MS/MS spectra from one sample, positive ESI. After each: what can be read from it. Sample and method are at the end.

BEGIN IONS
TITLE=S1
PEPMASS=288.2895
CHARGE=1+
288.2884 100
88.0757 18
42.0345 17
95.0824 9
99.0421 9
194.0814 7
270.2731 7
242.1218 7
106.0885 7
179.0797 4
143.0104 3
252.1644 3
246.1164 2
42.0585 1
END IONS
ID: Ion formula C17H38NO2+; adduct and structure open. Eluted at 1190 s.

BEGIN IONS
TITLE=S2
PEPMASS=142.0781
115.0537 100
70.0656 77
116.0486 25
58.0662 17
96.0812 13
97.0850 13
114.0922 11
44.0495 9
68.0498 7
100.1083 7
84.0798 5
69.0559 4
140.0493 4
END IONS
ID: Low-mass fragments fit 115.0537 C9H7+. Eluted at 1195 s.

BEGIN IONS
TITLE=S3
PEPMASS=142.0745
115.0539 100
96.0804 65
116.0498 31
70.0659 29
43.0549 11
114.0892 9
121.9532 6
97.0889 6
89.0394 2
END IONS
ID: Low-mass fragments fit 96.0804 C6H10N+, 70.0659 C4H8N+. Eluted at 1226 s.

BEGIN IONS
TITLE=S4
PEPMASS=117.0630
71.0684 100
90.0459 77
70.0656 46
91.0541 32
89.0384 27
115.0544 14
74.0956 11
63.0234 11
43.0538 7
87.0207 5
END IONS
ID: Low-mass fragments fit 70.0656 C4H8N+. Eluted at 1229 s.

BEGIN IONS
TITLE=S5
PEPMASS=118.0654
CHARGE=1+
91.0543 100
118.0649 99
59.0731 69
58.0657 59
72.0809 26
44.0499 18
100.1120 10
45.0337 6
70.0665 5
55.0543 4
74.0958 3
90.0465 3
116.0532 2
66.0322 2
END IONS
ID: Ion formula C8H8N+; adduct and structure open. May be an in-source fragment. Eluted at 1236 s.

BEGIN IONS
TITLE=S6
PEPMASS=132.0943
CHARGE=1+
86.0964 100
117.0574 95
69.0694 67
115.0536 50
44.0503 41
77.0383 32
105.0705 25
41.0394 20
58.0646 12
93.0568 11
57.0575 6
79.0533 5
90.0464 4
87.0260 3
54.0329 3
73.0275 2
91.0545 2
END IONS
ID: Low-mass fragments fit 105.0705 C8H9+, 77.0383 C6H5+. Eluted at 1238 s.

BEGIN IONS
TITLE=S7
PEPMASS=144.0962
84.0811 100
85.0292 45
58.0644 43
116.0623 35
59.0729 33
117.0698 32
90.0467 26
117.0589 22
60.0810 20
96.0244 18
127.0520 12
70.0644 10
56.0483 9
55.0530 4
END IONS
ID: Unassigned. Eluted at 1245 s.

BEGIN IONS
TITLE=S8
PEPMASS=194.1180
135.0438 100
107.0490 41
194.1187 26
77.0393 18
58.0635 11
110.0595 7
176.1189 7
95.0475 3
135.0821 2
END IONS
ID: Tentatively (4-carboxyphenyl)methyl-trimethylazanium, C[N+](C)(C)Cc1ccc(C(=O)O)cc1 (C11H16NO2, [M]+). Eluted at 1373 s.
Annotated peaks: 77.0393: C6H5+; 107.0490: C7H7O+ (loss of C4H9NO); 110.0595: C6H8NO+ (loss of C5H8O); 135.0438: C8H7O2+ (loss of C3H9N); 194.1187: precursor
Chance of each structure for C11H16NO2 [M]+: (4-carboxyphenyl)methyl-trimethylazanium, C[N+](C)(C)Cc1ccc(C(=O)O)cc1 55%; (3-carboxyphenyl)methyl-trimethylazanium, C[N+](C)(C)Cc1cccc(C(=O)O)c1 6%; other 39%

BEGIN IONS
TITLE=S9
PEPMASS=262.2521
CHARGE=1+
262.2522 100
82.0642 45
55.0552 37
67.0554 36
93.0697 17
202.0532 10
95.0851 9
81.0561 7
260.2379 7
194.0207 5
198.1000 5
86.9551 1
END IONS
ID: Ion formula C18H32N+; adduct and structure open. Eluted at 1382 s.

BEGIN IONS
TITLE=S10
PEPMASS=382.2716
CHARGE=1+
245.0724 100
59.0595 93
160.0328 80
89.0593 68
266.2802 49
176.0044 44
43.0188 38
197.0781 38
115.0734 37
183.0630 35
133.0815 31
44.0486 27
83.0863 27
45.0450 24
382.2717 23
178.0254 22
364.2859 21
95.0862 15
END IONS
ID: Best ion formula, uncertain: C18H41NO5P+. Some main peaks are unassigned, so the spectrum may be mixed. Eluted at 1393 s.

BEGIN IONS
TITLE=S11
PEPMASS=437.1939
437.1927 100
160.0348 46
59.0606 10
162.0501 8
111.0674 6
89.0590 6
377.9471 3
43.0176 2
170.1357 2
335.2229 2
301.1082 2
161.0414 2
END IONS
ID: Low-mass fragments fit 89.0590 C4H9O2+, 59.0606 C2H7N2+. Eluted at 1428 s.

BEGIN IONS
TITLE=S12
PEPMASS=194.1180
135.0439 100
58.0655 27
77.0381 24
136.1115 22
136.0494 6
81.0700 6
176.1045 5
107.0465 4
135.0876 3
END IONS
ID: Tentatively (4-carboxyphenyl)methyl-trimethylazanium, C[N+](C)(C)Cc1ccc(C(=O)O)cc1 (C11H16NO2, [M]+). Eluted at 1434 s.
Annotated peaks: 58.0655: C3H8N+; 77.0381: C6H5+; 81.0700: C6H9+; 135.0439: C8H7O2+ (loss of C3H9N); 136.1115: C9H14N+ (loss of C2H2O2)
Chance of each structure for C11H16NO2 [M]+: (4-carboxyphenyl)methyl-trimethylazanium, C[N+](C)(C)Cc1ccc(C(=O)O)cc1 54%; (3-carboxyphenyl)methyl-trimethylazanium, C[N+](C)(C)Cc1cccc(C(=O)O)c1 6%; other 40%

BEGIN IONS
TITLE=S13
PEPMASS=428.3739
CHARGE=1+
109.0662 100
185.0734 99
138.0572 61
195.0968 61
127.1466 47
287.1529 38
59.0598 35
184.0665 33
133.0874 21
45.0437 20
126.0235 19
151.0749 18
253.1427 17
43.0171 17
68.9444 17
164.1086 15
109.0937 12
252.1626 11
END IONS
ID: Low-mass fragments fit 59.0598 C2H7N2+, 43.0171 C2H3O+. Eluted at 1435 s.

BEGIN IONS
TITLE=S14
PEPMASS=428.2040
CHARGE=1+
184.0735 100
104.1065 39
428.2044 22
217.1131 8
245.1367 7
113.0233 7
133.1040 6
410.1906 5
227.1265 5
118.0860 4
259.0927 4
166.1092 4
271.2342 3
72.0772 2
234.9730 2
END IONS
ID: Likely the lipid LPC 9:1;O2 (C17H34NO9P, [M+H]+). Eluted at 1444 s.
Annotated peaks: 104.1065: C5H14NO+; 113.0233: C5H5O3+; 118.0860: C5H12NO2+; 184.0735: C5H15NO4P+; 227.1265: C12H19O4+; 245.1367: C12H21O5+; 428.2044: precursor

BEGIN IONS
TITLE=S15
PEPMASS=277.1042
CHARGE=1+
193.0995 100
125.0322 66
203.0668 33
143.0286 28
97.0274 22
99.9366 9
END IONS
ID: Best ion formula, uncertain: C10H22KO6+. This ion alone may not settle the call. Eluted at 1446 s.

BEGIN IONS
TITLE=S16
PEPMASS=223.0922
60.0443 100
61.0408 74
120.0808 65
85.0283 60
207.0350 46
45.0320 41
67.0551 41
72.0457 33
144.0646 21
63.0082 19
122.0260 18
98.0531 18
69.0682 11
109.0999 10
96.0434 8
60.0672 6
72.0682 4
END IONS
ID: Best ion formula, uncertain: C7H15N2O6+. This spectrum alone may not be enough to confirm it. Eluted at 1446 s.

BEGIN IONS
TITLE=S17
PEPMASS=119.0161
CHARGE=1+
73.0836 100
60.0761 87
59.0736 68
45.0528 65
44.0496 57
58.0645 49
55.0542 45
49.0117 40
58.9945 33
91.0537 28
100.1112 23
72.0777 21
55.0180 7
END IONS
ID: Neutral losses: C2H4O2 to 58.9945. Low-mass fragments fit 55.0542 C4H7+, 55.0180 C3H3O+. Eluted at 1447 s.

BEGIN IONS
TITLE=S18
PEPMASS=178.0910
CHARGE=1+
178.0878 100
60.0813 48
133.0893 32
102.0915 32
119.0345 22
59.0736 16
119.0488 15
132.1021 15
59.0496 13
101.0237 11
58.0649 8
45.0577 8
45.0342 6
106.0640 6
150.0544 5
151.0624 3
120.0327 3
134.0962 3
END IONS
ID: Low-mass fragments fit 132.1021 C6H14NO2+, 102.0915 C5H12NO+, 60.0813 C3H10N+, 59.0496 C3H7O+, 58.0649 C3H8N+, 45.0342 C2H5O+. Eluted at 1450 s.

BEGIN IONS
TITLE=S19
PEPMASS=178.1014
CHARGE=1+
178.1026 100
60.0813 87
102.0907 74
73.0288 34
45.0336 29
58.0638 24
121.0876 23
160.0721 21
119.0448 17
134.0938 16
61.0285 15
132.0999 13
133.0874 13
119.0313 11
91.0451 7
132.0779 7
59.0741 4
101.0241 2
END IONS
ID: Low-mass fragments fit 60.0813 C3H10N+, 45.0336 C2H5O+. Eluted at 1451 s.

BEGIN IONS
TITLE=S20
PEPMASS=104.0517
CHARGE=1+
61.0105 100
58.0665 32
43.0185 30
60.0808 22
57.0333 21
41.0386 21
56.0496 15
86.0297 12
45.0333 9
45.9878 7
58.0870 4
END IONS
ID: Likely formula C4H9NS ([M+H]+, ion C4H10NS+). Eluted at 1455 s.
Annotated peaks: 41.0386: C3H5+ (loss of CH5NS); 56.0496: C3H6N+ (loss of CH4S); 60.0808: C3H10N+ (loss of CS); 61.0105: C2H5S+ (loss of C2H5N)

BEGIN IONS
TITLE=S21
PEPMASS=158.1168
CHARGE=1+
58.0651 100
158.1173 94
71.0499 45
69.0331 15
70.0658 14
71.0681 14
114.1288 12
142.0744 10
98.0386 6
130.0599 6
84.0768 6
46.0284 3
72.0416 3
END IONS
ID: Likely formula C8H15NO2 ([M+H]+, ion C8H16NO2+). Eluted at 1460 s.
Annotated peaks: 58.0651: C3H8N+; 69.0331: C4H5O+ (loss of C4H11NO); 70.0658: C4H8N+ (loss of C4H8O2); 71.0499: C4H7O+ (loss of C4H9NO); 158.1173: precursor

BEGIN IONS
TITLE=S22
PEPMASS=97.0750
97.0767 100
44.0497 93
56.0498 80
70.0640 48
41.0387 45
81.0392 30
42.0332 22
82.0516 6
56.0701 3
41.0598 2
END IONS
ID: Neutral losses: HCN to 70.0640. Low-mass fragments fit 56.0498 C3H6N+, 44.0497 C2H6N+, 42.0332 C2H4N+, 41.0387 C3H5+. Eluted at 1461 s.

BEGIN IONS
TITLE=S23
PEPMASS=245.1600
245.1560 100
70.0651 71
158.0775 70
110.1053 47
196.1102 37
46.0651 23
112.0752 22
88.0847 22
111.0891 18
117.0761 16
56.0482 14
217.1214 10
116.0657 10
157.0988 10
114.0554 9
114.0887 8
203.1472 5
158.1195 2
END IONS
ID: Low-mass fragments fit 114.0554 C5H8NO2+, 70.0651 C4H8N+, 46.0651 C2H8N+. Eluted at 1467 s.

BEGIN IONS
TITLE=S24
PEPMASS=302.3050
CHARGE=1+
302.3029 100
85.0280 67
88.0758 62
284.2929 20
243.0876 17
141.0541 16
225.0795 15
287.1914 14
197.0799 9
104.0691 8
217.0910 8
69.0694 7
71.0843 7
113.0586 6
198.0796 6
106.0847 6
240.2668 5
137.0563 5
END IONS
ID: Ranked ion formulas (unconfirmed): C18H40NO2+ (score 0.78, explains 34%). If right, neutral C18H39NO2, [M+H]+. Under C18H40NO2+: peaks explained: 284.2929 C18H38NO+, 88.0758 C4H10NO+, 69.0694 C5H9+. Eluted at 1468 s.

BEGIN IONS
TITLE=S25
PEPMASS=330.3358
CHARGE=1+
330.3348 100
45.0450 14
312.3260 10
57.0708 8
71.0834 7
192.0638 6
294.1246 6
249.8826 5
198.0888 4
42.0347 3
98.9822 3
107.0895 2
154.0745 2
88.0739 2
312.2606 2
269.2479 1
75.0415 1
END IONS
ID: Ion formula C20H44NO2+; adduct and structure open. Eluted at 1474 s.

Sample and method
Organism: Homo sapiens
Instrument: 6545 Q-TOF LC/MS
This injection: dose: 10 uL injection
Project: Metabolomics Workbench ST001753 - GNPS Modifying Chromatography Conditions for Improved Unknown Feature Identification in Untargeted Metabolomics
